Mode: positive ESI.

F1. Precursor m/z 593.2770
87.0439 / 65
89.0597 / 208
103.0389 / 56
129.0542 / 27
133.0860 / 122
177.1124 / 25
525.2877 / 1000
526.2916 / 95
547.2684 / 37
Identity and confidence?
By mass alone: 103.0389 C4H7O3+, 89.0597 C4H9O2+, 87.0439 C4H7O2+. Possible markers: 89.0597 (polyethylene glycol unit). Formula candidates: C31H45O9S+ (score 0.33, explains 94%). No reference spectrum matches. RT = 171 s

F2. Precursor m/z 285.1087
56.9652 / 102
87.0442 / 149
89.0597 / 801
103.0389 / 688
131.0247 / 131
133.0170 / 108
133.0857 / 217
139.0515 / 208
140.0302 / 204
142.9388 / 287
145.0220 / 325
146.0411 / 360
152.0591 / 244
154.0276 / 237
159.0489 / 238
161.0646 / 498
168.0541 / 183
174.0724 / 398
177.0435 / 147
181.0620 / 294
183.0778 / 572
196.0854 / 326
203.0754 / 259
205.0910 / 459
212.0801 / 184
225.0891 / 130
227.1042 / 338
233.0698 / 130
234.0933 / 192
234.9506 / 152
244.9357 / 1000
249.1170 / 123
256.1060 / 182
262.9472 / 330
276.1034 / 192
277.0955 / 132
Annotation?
Neutral losses: C6H10O4 to 139.0515. By mass alone: 103.0389 C4H7O3+, 89.0597 C4H9O2+, 87.0442 C4H7O2+. Possible markers: 89.0597 (polyethylene glycol unit). Formula: undetermined. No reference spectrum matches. RT = 172 s

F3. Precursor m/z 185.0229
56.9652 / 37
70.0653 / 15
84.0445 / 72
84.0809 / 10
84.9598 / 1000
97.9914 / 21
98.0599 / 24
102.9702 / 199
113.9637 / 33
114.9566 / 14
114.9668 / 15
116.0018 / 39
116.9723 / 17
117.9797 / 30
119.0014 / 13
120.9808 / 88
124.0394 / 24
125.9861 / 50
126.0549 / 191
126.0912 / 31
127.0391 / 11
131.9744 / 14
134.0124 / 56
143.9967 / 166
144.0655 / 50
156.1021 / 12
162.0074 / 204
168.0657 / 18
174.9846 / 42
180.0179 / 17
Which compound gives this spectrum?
Likely calcium adduct ion: CaC5H9N2O3+. RT = 172 s

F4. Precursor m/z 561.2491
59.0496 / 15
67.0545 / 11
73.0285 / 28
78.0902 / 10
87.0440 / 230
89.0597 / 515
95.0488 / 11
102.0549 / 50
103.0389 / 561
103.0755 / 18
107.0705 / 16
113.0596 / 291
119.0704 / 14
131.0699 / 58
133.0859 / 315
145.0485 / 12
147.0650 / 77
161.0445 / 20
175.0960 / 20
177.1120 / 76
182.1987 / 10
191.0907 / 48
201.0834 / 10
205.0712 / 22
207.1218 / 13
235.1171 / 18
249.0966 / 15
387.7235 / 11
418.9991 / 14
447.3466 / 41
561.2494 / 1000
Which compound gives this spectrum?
Formula candidates: C21H41N2O15+ (score 0.51, explains 96%); C33H37O8+ (score 0.28, explains 93%). Assuming C21H41N2O15+: fragment formulas: 191.0907 C8H15O5+, 177.1120 C8H17O4+, 147.0650 C6H11O4+, 131.0699 C6H11O3+, 113.0596 C6H9O2+, 103.0389 C4H7O3+, 102.0549 C4H8NO2+, 89.0597 C4H9O2+, 87.0440 C4H7O2+, 73.0285 C3H5O2+. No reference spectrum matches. RT = 174 s

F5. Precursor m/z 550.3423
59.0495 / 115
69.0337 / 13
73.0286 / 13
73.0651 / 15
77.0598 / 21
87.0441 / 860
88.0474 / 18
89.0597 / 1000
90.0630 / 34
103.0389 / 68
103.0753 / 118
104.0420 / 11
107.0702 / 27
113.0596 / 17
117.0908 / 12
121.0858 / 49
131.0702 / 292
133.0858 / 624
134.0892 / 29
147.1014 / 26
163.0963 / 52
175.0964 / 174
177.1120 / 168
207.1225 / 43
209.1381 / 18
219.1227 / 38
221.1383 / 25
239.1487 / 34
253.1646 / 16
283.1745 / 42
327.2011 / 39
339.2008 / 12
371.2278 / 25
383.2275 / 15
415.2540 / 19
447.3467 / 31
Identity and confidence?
Ion C23H52NO13+, likely [M+NH4]+ of C23H48O13; structure open. RT = 174 s.
Peaks:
- 283.1745 = C12H27O7+
- 207.1225 = C9H19O5+
- 177.1120 = C8H17O4+
- 175.0964 = C8H15O4+
- 163.0963 = C7H15O4+
- 131.0702 = C6H11O3+
- 121.0858 = C5H13O3+
- 103.0753 = C5H11O2+
- 103.0389 = C4H7O3+
- 89.0597 = C4H9O2+
- 87.0441 = C4H7O2+
- 59.0495 = C3H7O+

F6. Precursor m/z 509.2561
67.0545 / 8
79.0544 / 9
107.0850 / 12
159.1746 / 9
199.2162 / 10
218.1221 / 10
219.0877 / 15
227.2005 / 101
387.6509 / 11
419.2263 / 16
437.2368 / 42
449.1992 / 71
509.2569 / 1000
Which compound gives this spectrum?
Ion C21H42NaO12+, likely [M+Na]+ of C21H42O12; structure open. Likely class: Carboxylic acids and derivatives. This ion alone may not settle the call. RT = 174 s.
Peaks:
- 509.2569 = precursor
- 449.1992 = C18H34NaO11+ loss of C3H8O
- 227.2005 = C14H27O2+
- 159.1746 = C10H23O+
- 107.0850 = C8H11+
- 79.0544 = C6H7+
- 67.0545 = C5H7+

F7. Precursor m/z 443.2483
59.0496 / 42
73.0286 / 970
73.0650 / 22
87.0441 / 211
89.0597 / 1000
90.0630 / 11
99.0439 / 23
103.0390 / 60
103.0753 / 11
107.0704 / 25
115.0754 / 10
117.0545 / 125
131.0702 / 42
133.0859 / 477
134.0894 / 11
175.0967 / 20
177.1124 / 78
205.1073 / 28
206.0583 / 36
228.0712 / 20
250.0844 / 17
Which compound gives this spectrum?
Ion C19H39O11+, likely [M+H]+ of C19H38O11; structure open. RT = 175 s.
Peaks:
- 177.1124 = C8H17O4+
- 131.0702 = C6H11O3+
- 117.0545 = C5H9O3+
- 103.0390 = C4H7O3+
- 89.0597 = C4H9O2+
- 87.0441 = C4H7O2+
- 73.0286 = C3H5O2+
- 59.0496 = C3H7O+
Possible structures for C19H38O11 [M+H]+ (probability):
- 17% O=COCCOCCOCCOCCOCCOCCOCCOCCOCCO (in silico)
- 5% O=C(O)CCOCCOCCOCCOCCOCCOCCOCCOCCO
- 78% none of these

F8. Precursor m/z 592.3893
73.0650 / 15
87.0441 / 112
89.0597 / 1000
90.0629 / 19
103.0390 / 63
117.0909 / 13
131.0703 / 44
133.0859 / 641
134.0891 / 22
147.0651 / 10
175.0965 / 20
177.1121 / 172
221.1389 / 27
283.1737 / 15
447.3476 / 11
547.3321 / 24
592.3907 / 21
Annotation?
Ion C26H58NO13+, likely [M+NH4]+ of C26H54O13; structure open. Likely class: Organooxygen compounds. RT = 176 s.
Peaks:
- 592.3907 = precursor
- 177.1121 = C8H17O4+
- 131.0703 = C6H11O3+
- 103.0390 = C4H7O3+
- 89.0597 = C4H9O2+
- 87.0441 = C4H7O2+
Possible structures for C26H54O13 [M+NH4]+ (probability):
- 43% CCOCCOCCOCCOCCOCCOCCOCCOCCOCCOCCOCCOCCO
- 5% OCCOCCOCCOCCOCCOCCCCOCCOCCOCCOCCOCCOCCO
- 52% none of these

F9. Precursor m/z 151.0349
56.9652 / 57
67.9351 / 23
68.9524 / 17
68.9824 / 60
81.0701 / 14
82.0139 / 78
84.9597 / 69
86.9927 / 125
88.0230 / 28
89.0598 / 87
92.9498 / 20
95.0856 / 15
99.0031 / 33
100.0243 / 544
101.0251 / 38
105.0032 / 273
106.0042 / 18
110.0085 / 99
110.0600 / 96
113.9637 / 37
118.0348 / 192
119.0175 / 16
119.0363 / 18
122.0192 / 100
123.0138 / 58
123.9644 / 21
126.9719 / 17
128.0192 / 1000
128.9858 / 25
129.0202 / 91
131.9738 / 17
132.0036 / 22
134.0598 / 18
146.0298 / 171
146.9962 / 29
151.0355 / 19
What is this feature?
Likely magnesium adduct ion: MgC5H7N2O2+. A better scan would help confirm this. RT = 178 s

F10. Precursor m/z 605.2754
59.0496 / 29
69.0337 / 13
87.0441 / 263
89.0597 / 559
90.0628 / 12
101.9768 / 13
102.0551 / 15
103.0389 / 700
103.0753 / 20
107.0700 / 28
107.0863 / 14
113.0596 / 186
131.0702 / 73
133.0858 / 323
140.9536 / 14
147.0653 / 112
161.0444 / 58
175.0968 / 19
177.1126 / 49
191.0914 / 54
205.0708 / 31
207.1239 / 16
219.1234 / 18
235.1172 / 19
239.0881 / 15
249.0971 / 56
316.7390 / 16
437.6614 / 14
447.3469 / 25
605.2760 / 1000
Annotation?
By mass alone: 103.0389 C4H7O3+, 89.0597 C4H9O2+, 87.0441 C4H7O2+. Possible markers: 89.0597 (polyethylene glycol unit). Formula candidates: C23H45N2O16+ (score 0.27, explains 95%); C35H41O9+ (score 0.24, explains 95%). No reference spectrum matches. RT = 179 s

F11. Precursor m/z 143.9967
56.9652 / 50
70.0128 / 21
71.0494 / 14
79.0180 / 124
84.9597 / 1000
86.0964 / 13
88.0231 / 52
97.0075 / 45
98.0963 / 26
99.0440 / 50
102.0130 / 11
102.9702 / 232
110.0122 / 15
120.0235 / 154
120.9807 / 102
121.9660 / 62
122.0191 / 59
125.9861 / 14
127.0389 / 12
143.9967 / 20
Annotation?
Likely inorganic or metal-containing ion. RT = 180 s

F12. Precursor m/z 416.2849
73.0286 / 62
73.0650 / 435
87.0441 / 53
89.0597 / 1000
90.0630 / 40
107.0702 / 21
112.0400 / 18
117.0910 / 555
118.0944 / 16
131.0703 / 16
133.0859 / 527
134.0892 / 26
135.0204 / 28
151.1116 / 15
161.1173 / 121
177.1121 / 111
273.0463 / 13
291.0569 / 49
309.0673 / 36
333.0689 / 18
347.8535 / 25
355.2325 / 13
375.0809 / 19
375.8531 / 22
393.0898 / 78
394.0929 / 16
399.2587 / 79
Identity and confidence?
[M+NH4]+ of C18H38O9, probably 3,6,9,12,15,18,21,24-octaoxahexacosan-1-ol, CCOCCOCCOCCOCCOCCOCCOCCOCCO. Likely class: Organooxygen compounds. RT = 182 s.
Peaks:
- 399.2587 = C18H39O9+ loss of NH3
- 177.1121 = C8H17O4+
- 161.1173 = C8H17O3+
- 117.0910 = C6H13O2+
- 89.0597 = C4H9O2+
- 87.0441 = C4H7O2+
- 73.0650 = C4H9O+
- 73.0286 = C3H5O2+
Possible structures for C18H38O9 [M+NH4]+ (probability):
- 74% 3,6,9,12,15,18,21,24-octaoxahexacosan-1-ol, CCOCCOCCOCCOCCOCCOCCOCCOCCO
- 26% none of these

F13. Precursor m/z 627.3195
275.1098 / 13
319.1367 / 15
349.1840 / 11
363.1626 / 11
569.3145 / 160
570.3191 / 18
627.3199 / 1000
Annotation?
Tentative composition C26H52NaO15+. A better scan would help confirm this. RT = 183 s.
Peaks:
- 627.3199 = precursor
- 363.1626 = C14H28NaO9+
- 319.1367 = C12H24NaO8+
- 275.1098 = C10H20NaO7+

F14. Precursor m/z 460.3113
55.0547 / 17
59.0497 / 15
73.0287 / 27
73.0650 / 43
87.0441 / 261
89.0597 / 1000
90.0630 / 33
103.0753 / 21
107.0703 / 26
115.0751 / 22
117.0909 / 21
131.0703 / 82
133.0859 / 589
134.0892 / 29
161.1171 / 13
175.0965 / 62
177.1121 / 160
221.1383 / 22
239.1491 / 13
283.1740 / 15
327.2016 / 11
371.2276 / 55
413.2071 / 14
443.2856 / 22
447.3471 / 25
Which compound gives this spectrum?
Ion C20H46NO10+, likely [M+NH4]+ of C20H42O10; structure open. RT = 184 s.
Peaks:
- 371.2276 = C16H35O9+ loss of C4H11NO
- 177.1121 = C8H17O4+
- 175.0965 = C8H15O4+
- 131.0703 = C6H11O3+
- 89.0597 = C4H9O2+
- 87.0441 = C4H7O2+
- 73.0650 = C4H9O+
Possible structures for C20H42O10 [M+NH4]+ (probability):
- 49% PEG-10EO, CCOCCOCCOCCOCCOCCOCCOCCOCCOCCO
- 51% none of these

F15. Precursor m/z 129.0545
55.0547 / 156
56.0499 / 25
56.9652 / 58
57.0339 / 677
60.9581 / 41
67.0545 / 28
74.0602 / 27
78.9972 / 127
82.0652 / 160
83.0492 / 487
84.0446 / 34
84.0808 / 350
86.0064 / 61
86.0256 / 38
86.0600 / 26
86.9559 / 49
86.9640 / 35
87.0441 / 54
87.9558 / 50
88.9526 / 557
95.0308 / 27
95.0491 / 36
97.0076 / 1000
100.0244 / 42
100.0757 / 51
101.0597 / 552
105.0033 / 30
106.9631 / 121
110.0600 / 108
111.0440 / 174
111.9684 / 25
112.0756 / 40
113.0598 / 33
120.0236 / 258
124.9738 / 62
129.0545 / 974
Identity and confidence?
Neutral losses: H2O to 111.0440, CO to 101.0597, CH2O2 to 83.0492, C2H2O3 to 55.0547. By mass alone: 111.0440 C6H7O2+, 101.0597 C5H9O2+, 87.0441 C4H7O2+, 83.0492 C5H7O+, 57.0339 C3H5O+, 55.0547 C4H7+. Formula: undetermined. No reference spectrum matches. RT = 185 s

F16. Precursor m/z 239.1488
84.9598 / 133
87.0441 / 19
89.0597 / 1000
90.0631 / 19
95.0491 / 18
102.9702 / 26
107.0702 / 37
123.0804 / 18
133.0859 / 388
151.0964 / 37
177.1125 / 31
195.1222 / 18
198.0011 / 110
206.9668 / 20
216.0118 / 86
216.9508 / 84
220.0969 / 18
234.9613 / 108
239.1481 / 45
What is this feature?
[M+H]+ of C10H22O6, probably pentaethylene glycol, OCCOCCOCCOCCOCCO. Likely class: Organooxygen compounds. RT = 185 s.
Peaks:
- 239.1481 = precursor
- 89.0597 = C4H9O2+
Possible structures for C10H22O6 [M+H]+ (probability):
- 87% pentaethylene glycol, OCCOCCOCCOCCOCCO
- 13% none of these

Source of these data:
Organism: Homo sapiens
MS platform: Q Exactive
Study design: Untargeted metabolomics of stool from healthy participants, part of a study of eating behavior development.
Sample metadata: material: stool; clinical group: healthy; method: C18 RP-UHPLC, Q Exactive, positive mode; extract: ethanol-water (9:1)
Study: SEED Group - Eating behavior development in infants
Keywords: Metabolomics
